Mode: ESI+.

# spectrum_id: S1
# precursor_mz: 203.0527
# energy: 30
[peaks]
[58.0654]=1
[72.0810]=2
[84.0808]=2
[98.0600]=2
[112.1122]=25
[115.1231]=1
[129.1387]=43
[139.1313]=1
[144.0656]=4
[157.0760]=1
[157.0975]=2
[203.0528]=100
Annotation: Best ion formula, uncertain: C6H12NaO6+. This scan alone may not settle the call. Eluted at 7.3 min.

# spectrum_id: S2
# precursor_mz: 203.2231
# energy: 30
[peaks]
[58.0655]=4 C3H8N+ loss of C7H19N3
[72.0809]=6 C4H10N+ loss of C6H17N3
[84.0809]=5 C5H10N+ loss of C5H17N3
[98.0602]=4
[112.1122]=59
[115.1229]=1
[129.1387]=100 C7H17N2+ loss of C3H10N2
[132.1496]=2
[139.1310]=2
[144.0658]=11
[157.0760]=4
[157.0975]=4
[203.2232]=26 C10H27N4+ precursor
Annotation: C10H27N4+; most likely C10H26N4 as [M+H]+. No structure assigned. The spectrum may be mixed. Eluted at 7.3 min.
Chance of each structure for C10H26N4 [M+H]+: Spermine, NCCCNCCCCNCCCN, p=30%; not listed, p=70%

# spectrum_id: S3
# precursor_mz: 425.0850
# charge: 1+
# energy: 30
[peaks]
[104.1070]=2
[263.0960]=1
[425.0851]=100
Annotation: Composition C17H22KO10+; not identified further. This ion alone may not settle the call. Eluted at 7.3 min.

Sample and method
Sample origin: Arabidopsis thaliana
Instrument: Thermo Q Exactive HF hybrid Orbitrap
Material: plant tissue
Method: HILIC amide, positive mode
Title: Arabidopsis Nit1 knockout metabolomics
Accession: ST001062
